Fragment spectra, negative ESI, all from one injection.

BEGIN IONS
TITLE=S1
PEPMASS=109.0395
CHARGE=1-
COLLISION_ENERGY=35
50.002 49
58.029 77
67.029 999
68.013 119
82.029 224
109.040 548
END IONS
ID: Precursor loses HCN to 82.029, C2H2O to 67.029. Low-mass fragments fit 68.013 C3H2NO-, 67.029 C3H3N2-. Elutes at 94 s.

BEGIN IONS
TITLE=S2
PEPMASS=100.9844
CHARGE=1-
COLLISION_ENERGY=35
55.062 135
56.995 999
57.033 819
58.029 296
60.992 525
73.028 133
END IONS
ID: Precursor loses CO2 to 56.995. The spectrum may be mixed. Elutes at 96 s.

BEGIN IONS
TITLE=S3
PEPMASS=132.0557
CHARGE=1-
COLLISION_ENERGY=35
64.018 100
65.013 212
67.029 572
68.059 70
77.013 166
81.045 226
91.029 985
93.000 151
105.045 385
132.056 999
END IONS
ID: Formula candidates: C7H6N3- 0.86. The first would be C7H7N3 as [M-H]-. Under C7H6N3-: main product ions: 105.045 C6H5N2-, 91.029 C5H3N2-, 77.013 C4HN2-, 67.029 C3H3N2-, 65.013 C3HN2-, 64.018 C4H2N-. Precursor loses HCN to 105.045. Elutes at 97 s.

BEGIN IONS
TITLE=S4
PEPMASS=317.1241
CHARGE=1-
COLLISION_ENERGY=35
99.007 97 C4H3O3-
101.023 999 C4H5O3-
103.039 43 C4H7O3-
219.907 78
END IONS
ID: Tentative composition C14H21O8-. Estimated probability 0.70. Elutes at 99 s.

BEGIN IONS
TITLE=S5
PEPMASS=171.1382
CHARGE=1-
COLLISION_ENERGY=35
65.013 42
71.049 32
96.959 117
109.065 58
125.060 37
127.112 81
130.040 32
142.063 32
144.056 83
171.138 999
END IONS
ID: Tentative composition C10H19O2-. The call may need more than this one scan. Elutes at 99 s.

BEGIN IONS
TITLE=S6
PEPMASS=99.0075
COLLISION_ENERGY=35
55.018 223 C3H3O- (loss of CO2)
57.033 66
71.013 145 C3H3O2- (loss of CO)
73.946 42
82.953 157
99.008 999 precursor
END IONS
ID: Ion C4H3O3-, likely [M-H]- of C4H4O3; structure open. Estimated probability 0.84. Elutes at 100 s.
Structure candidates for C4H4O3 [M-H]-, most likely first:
Succinic anhydride, O=C1CCC(=O)O1 0.16
something else 0.84

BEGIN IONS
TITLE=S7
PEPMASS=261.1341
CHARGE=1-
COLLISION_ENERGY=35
83.013 999 C4H3O2- (loss of C8H18O4)
85.028 328 C4H5O2- (loss of C8H16O4)
101.023 70 C4H5O3- (loss of C8H16O3)
129.055 324 C6H9O3- (loss of C6H12O3)
171.102 196 C9H15O3- (loss of C3H6O3)
261.135 105 precursor
END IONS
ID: Tentative composition C12H21O6-. Estimated probability 0.74. Elutes at 101 s.

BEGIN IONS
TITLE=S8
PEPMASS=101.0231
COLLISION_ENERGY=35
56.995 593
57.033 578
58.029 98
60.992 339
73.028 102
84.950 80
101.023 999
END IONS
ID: Precursor loses CO2 to 57.033. Low-mass fragments fit 73.028 C3H5O2-, 57.033 C3H5O-. The spectrum may be mixed. Elutes at 101 s.

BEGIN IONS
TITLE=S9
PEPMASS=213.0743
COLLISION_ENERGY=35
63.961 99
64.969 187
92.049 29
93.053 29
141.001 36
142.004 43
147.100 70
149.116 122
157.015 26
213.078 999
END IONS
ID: Unassigned. The spectrum may be mixed. Elutes at 102 s.

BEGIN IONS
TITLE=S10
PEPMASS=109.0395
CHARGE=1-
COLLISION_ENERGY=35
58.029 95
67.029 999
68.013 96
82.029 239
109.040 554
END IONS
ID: Precursor loses HCN to 82.029, C2H2O to 67.029. Low-mass fragments fit 68.013 C3H2NO-, 67.029 C3H3N2-. Elutes at 106 s.

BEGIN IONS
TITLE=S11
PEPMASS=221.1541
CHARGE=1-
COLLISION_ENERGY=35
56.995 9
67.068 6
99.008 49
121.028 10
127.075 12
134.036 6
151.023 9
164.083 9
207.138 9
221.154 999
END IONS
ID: Ion C14H21O2-, likely [M-H]- of C14H22O2; structure open. Elutes at 107 s.

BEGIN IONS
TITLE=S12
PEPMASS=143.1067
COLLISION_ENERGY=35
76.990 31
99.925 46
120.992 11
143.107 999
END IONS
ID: Tentative composition C8H15O2-. Elutes at 107 s.

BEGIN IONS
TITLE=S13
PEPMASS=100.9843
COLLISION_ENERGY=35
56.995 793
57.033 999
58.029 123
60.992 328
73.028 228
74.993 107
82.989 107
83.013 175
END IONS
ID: Precursor loses CO2 to 56.995. The spectrum may be mixed. Elutes at 107 s.

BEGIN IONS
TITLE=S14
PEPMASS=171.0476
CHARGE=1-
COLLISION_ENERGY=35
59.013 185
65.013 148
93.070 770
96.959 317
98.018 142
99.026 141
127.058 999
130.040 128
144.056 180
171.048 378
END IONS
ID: Precursor loses CO2 to 127.058. Low-mass fragments fit 59.013 C2H3O2-. Elutes at 108 s.

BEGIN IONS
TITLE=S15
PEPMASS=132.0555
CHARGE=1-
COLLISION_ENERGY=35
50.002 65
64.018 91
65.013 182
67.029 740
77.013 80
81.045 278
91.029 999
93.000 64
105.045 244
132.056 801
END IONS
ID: Formula candidates: C7H6N3- 0.89. The first would be C7H7N3 as [M-H]-. Under C7H6N3-: assigned ions: 105.045 C6H5N2-, 91.029 C5H3N2-, 77.013 C4HN2-, 67.029 C3H3N2-, 65.013 C3HN2-, 64.018 C4H2N-, 50.002 C3N-. Precursor loses HCN to 105.045. Elutes at 109 s.

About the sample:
Acquired on: Q Exactive
Material: standard mix of compounds in water
Method: HILIC negative mode DDA
Run type: standard
Run details: chromatography: HILIC; SeQuant ZIC- pHILIC (150 x 2.1mm,5um); sample source: Standards
Project: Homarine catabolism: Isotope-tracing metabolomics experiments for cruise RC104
